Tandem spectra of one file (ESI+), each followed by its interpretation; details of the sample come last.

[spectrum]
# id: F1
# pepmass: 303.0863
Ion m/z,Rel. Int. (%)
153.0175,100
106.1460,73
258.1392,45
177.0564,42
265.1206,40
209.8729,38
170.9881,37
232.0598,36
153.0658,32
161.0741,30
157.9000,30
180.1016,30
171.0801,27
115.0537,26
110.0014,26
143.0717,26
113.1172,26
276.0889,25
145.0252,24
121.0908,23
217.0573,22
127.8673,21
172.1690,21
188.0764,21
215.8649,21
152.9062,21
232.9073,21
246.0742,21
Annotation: Tentative composition C16H15O6+. Much of the strong signal is not assigned to this ion. Retention time: 5.7 min. Collision energy 15.

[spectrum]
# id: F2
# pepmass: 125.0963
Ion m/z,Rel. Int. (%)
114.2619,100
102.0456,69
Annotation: Tentative composition C8H13O+. May be an in-source fragment. Much of the strong signal is not assigned to this ion. The spectrum may be mixed. Retention time: 5.8 min. Collision energy 15.

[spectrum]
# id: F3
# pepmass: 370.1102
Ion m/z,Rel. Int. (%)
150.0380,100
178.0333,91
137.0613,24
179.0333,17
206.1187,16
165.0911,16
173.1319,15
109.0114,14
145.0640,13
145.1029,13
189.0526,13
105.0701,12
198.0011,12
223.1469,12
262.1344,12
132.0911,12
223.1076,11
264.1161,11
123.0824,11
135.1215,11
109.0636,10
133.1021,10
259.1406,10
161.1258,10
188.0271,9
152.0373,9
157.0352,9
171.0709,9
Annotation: Small ions: 133.1021 C10H13+, 105.0701 C8H9+. No confident formula. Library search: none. Retention time: 6.5 min. Collision energy 15.

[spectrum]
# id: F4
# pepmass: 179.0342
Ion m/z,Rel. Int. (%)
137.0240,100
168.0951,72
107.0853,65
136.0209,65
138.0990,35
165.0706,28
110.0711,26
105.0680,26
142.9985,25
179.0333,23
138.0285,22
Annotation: C9H7O4+; most likely C9H6O4 as [M+H]+. No structure assigned. Much of the strong signal is not assigned to this ion. Retention time: 7.0 min. Collision energy 15.

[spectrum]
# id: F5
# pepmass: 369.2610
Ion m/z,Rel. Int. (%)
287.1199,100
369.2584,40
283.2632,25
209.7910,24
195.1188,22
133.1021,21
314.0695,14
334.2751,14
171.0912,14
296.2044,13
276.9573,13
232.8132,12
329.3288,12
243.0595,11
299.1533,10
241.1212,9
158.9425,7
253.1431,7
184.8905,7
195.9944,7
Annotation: Small ions: 133.1021 C10H13+. No confident formula. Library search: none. The spectrum may be mixed. Retention time: 9.7 min. Collision energy 15.

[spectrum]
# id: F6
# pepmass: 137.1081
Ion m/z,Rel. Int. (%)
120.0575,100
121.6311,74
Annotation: Composition C8H13N2+; not identified further. A better scan would help confirm this. The spectrum may be mixed. Retention time: 11.2 min. Collision energy 15.

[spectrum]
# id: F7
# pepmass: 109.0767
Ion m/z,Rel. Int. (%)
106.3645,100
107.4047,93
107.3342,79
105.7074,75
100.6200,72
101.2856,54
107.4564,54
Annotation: Composition C6H9N2+; not identified further. May be an in-source fragment. Much of the strong signal is not assigned to this ion. The spectrum may be mixed. Retention time: 12.7 min. Collision energy 15.

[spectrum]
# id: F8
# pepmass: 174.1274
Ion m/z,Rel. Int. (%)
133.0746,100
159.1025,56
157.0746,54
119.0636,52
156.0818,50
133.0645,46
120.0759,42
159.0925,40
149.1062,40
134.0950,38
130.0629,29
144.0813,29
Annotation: Tentative composition C12H16N+. A better scan would help confirm this. Much of the strong signal is not assigned to this ion. The spectrum may be mixed. Retention time: 13.0 min. Collision energy 15.

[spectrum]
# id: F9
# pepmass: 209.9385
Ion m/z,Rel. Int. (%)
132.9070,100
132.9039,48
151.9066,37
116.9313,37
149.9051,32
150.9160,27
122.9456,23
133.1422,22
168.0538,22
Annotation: Reads as inorganic or metal-containing ion. A better scan would help confirm this. The spectrum may be mixed. Retention time: 15.0 min. Collision energy 15.

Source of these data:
Instrument: Waters SYNAPT G2-S
